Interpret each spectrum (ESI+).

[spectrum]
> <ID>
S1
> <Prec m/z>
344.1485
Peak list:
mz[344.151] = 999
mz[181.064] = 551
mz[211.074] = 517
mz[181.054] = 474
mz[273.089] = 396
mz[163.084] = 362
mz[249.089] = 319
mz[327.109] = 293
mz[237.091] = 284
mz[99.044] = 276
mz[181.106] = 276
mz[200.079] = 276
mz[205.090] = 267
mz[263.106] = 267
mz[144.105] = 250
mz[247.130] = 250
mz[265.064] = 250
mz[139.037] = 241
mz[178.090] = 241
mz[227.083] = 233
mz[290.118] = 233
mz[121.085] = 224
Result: Tentative composition C19H22NO5+. Estimated probability 0.54. Elutes at 2.1 min.
Annotated peaks: 99.044 C5H7O2+; 121.085 C5H13O3+; 139.037 C7H7O3+; 181.064 C13H9O+; 211.074 C14H11O2+; 237.091 C16H13O2+; 247.130 C15H19O3+ (loss of C4H3NO2); 249.089 C17H13O2+ (loss of C2H9NO3); 263.106 C18H15O2+ (loss of CH7NO3); 273.089 C19H13O2+ (loss of H9NO3); 290.118 C19H16NO2+ (loss of 3 H2O); 344.151 C19H22NO5+ (precursor)

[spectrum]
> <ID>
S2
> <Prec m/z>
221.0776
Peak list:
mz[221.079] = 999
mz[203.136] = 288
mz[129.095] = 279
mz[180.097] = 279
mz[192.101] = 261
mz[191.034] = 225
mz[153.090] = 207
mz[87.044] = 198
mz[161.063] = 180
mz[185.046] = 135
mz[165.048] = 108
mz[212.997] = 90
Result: Composition C10H14NaO4+; not identified further. This ion alone may not settle the call. Elutes at 2.3 min.

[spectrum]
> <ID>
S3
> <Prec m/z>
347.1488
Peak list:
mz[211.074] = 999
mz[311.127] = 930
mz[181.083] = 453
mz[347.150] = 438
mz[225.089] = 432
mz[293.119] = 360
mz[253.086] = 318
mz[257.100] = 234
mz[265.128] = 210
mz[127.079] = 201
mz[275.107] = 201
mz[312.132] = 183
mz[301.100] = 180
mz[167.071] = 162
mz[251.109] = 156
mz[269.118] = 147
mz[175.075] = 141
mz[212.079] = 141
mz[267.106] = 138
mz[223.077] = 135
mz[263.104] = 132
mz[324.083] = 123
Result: Tentative composition C19H23O6+. Estimated probability 0.57. Elutes at 2.5 min.
Ranked candidates for C19H22O6 [M+H]+: Oc1ccc2cc1-c1cc(ccc1O)CC(O)C(O)CC(O)C(O)C2 0.10; none of these 0.90
Annotated peaks: 167.071 C9H11O3+; 175.075 C11H11O2+; 211.074 C14H11O2+; 225.089 C15H13O2+; 251.109 C17H15O2+ (loss of C2H8O4); 253.086 C16H13O3+ (loss of C3H10O3); 257.100 C12H17O6+ (loss of C7H6); 269.118 C17H17O3+ (loss of C2H6O3); 275.107 C19H15O2+ (loss of H8O4); 293.119 C19H17O3+ (loss of 3 H2O); 311.127 C19H19O4+ (loss of 2 H2O); 347.150 C19H23O6+ (precursor)

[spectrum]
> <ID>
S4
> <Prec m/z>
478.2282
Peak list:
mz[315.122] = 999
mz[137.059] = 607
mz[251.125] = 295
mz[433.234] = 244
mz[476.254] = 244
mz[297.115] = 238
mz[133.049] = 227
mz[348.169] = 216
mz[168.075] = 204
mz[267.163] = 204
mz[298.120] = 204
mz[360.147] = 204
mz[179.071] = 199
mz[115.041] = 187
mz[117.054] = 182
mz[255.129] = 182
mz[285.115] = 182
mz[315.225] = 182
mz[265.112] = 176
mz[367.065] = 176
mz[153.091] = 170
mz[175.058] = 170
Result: Composition C21H36NO11+; not identified further. This scan alone may not settle the call. Estimated probability 0.92. Elutes at 2.6 min.
Annotated peaks: 117.054 C5H9O3+; 133.049 C5H9O4+; 137.059 C8H9O2+; 153.091 C9H13O2+; 179.071 C10H11O3+; 285.115 C10H21O9+; 297.115 C11H21O9+; 315.122 C18H19O5+; 348.169 C15H26NO8+

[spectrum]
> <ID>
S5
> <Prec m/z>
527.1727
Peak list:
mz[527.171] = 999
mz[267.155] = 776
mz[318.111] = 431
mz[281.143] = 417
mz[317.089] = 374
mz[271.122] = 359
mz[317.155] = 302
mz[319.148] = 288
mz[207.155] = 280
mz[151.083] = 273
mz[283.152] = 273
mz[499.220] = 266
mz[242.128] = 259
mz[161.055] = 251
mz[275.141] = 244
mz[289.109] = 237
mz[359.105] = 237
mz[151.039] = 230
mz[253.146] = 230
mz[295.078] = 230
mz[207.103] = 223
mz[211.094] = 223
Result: Tentative composition C24H31O13+. This scan alone may not settle the call. Estimated probability 0.66. Elutes at 2.6 min.
Annotated peaks: 151.039 C8H7O3+; 207.103 C12H15O3+; 211.094 C11H15O4+; 253.146 C14H21O4+; 275.141 C20H19O+; 289.109 C16H17O5+; 295.078 C14H15O7+; 317.089 C13H17O9+; 317.155 C22H21O2+; 527.171 C24H31O13+ (precursor)

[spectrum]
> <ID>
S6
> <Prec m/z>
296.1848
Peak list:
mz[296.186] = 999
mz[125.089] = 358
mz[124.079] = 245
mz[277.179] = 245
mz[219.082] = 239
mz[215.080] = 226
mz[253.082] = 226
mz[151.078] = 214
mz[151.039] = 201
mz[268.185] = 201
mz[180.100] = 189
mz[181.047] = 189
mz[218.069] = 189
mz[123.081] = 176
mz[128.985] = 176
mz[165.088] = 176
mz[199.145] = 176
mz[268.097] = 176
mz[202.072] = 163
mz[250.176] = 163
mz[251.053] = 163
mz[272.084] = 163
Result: Tentative composition C16H26NO4+. This scan alone may not settle the call. Much of the strong signal is not assigned to this ion. Elutes at 2.8 min.

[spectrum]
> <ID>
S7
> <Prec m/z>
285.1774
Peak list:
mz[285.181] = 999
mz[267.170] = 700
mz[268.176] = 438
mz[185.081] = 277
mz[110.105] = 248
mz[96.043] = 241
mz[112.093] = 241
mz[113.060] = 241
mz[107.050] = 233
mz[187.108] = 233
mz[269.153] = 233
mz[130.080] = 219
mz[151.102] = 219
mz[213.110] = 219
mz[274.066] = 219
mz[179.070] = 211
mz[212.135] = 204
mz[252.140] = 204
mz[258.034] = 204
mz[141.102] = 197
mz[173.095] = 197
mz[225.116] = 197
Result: Candidate ion formulas, none certain: C14H25N2O4+ (score 0.32, explains 58%). Elutes at 2.8 min.

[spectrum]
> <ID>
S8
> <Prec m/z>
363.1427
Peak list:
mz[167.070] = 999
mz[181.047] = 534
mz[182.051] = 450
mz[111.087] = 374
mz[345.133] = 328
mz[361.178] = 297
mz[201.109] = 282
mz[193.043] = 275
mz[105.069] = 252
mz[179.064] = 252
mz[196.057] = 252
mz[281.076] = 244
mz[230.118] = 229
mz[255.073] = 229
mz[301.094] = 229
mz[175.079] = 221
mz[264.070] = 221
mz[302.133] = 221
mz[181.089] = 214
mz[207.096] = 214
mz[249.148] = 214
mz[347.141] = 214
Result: Tentative composition C19H23O7+. This scan alone may not settle the call. Much of the strong signal is not assigned to this ion. Elutes at 2.9 min.

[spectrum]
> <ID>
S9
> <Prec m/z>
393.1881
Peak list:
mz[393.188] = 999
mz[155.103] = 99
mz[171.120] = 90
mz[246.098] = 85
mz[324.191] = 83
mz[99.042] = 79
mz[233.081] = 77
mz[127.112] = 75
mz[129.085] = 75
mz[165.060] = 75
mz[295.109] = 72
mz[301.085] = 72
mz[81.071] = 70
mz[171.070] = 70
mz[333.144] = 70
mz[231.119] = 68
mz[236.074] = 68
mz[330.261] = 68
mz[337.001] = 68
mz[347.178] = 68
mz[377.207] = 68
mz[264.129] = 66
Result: Tentative composition C19H30NaO7+. This ion alone may not settle the call. Elutes at 3.0 min.

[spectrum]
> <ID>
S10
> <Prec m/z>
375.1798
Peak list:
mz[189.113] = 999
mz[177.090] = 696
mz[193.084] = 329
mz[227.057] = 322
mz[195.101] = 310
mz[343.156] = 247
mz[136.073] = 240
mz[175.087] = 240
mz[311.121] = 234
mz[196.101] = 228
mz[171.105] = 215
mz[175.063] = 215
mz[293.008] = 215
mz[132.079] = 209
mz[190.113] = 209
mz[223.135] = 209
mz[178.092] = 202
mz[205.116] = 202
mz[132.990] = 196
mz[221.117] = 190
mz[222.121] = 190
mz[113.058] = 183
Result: Tentative composition C21H27O6+. This scan alone may not settle the call. Much of the strong signal is not assigned to this ion. Elutes at 3.1 min.

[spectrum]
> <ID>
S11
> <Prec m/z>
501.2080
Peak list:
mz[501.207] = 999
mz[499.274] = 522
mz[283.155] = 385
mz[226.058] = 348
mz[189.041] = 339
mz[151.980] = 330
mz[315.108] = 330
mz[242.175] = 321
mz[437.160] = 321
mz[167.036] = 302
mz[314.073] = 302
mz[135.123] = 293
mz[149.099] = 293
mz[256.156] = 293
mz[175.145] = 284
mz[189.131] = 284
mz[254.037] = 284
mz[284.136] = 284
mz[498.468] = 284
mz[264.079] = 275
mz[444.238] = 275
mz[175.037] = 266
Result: Tentative composition C25H34NaO9+. This ion alone may not settle the call. Elutes at 3.2 min.

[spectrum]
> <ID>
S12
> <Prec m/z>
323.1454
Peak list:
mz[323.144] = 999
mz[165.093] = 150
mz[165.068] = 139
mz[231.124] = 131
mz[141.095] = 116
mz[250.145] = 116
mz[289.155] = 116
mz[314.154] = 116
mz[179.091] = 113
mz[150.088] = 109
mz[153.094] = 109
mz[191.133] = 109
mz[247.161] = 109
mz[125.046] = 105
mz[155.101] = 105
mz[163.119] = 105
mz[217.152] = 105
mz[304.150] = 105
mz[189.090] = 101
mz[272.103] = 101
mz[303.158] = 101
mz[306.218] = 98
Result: Tentative composition C15H24NaO6+. The call may need more than this one scan. Elutes at 3.5 min.

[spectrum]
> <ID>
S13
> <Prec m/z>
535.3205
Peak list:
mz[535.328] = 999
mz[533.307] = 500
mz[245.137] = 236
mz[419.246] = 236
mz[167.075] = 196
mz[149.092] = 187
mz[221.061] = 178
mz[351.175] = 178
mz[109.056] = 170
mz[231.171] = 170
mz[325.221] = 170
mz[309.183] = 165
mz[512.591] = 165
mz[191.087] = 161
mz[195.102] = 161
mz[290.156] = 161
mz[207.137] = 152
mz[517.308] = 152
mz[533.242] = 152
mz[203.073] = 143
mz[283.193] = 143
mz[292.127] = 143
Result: Neutral losses: H2O to 517.308. Candidate ion formulas, none certain: C25H47N2O10+ (score 0.34, explains 81%). Elutes at 4.3 min.

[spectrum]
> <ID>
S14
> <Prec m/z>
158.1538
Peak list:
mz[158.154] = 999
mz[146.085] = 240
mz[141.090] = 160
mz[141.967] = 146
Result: Tentative composition C9H20NO+. Elutes at 4.3 min.

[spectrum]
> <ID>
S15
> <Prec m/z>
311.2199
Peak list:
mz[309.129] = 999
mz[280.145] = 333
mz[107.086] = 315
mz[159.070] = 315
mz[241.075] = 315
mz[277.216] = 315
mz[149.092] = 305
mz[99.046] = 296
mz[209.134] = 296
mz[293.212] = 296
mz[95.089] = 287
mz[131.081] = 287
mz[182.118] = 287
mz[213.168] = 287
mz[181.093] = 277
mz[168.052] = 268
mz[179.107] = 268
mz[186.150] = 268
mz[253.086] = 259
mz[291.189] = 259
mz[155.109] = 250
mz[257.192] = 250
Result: Tentative composition C18H31O4+. This scan alone may not settle the call. Much of the strong signal is not assigned to this ion. Elutes at 4.6 min.

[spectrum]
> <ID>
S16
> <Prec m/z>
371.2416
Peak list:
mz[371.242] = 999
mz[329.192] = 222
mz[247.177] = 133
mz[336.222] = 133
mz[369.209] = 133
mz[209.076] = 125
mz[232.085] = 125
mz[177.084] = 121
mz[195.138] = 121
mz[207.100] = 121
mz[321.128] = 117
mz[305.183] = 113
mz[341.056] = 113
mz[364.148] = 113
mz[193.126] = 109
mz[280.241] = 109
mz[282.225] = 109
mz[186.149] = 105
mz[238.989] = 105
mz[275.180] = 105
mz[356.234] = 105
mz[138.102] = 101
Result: Tentative composition C18H36NaO6+. This ion alone may not settle the call. Much of the strong signal is not assigned to this ion. Elutes at 4.6 min.

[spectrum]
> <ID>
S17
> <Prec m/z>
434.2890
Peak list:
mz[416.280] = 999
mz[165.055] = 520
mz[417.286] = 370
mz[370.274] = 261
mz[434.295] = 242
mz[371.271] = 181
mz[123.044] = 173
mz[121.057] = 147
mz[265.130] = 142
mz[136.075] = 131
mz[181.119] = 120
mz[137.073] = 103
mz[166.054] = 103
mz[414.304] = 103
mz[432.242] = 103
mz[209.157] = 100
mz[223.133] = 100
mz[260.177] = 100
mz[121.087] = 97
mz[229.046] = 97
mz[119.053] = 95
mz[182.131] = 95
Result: Tentative composition C25H40NO5+. Estimated probability 0.81. Elutes at 4.8 min.
Annotated peaks: 121.087 C5H13O3+; 123.044 C7H7O2+; 136.075 C8H10NO+; 165.055 C9H9O3+; 223.133 C13H19O3+; 370.274 C24H36NO2+ (loss of CH2O2 + H2O); 416.280 C25H38NO4+ (loss of H2O); 434.295 C25H40NO5+ (precursor)

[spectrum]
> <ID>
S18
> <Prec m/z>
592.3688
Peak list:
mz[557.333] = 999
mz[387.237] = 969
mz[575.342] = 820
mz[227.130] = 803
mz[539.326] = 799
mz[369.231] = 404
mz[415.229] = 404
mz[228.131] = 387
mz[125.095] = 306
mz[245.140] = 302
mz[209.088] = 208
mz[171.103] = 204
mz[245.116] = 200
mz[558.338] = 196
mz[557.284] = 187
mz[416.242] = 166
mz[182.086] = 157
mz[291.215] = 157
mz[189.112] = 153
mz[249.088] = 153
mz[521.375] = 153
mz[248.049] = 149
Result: Composition C29H54NO11+; not identified further. This scan alone may not settle the call. Estimated probability 0.94. Elutes at 5.1 min.
Annotated peaks: 125.095 C8H13O+; 171.103 C9H15O3+; 189.112 C9H17O4+; 245.116 C15H17O3+; 245.140 C12H21O5+; 291.215 C15H31O5+; 369.231 C20H33O6+; 387.237 C20H35O7+; 415.229 C21H35O8+; 539.326 C29H47O9+ (loss of 2 H2O + NH3); 557.333 C29H49O10+ (loss of H2O + NH3); 575.342 C29H51O11+ (loss of NH3)

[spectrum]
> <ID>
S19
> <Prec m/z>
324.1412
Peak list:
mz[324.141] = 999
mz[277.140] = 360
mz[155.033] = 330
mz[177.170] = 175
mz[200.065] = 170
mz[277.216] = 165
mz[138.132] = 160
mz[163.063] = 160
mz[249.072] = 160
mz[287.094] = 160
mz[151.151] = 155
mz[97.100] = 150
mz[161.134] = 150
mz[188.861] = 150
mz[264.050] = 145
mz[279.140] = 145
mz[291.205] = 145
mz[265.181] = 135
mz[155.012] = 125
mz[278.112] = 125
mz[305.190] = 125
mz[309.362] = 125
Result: Low-mass fragments fit 97.100 C7H13+. Elutes at 5.2 min.

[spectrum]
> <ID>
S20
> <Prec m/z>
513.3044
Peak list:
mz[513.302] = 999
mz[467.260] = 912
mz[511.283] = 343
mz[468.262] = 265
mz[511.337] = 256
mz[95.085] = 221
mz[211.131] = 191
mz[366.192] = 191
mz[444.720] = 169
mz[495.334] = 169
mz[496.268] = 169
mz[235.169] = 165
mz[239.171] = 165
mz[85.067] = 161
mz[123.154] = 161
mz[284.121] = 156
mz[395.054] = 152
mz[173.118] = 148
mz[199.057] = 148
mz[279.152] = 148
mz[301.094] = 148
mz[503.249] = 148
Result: Neutral losses: C2H6O to 467.260. Elutes at 5.5 min.

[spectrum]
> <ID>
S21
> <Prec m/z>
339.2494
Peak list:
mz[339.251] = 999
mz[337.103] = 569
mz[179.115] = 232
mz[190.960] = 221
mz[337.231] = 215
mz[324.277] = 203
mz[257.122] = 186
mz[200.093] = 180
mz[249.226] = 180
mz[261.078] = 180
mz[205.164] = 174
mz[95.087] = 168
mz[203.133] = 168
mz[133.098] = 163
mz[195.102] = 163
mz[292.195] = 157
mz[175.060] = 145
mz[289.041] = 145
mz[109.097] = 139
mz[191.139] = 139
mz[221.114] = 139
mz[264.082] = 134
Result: Tentative composition C18H36NaO4+. This ion alone may not settle the call. Much of the strong signal is not assigned to this ion. Elutes at 5.6 min.

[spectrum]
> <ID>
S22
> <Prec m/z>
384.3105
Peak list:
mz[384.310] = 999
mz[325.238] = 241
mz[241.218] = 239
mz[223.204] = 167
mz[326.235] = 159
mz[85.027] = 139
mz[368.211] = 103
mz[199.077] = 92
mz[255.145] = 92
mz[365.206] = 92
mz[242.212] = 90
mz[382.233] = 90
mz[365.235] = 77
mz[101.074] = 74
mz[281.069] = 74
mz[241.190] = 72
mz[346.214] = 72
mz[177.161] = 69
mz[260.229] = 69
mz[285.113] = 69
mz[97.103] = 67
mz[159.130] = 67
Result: Tentative composition C22H42NO4+. Elutes at 5.6 min.

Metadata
Source given for the study: Homo sapiens
Instrument: maXis
Method: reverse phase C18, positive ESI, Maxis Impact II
Time: Week 8
Material: shirt swab
Project: Lululemon clothes study
Repository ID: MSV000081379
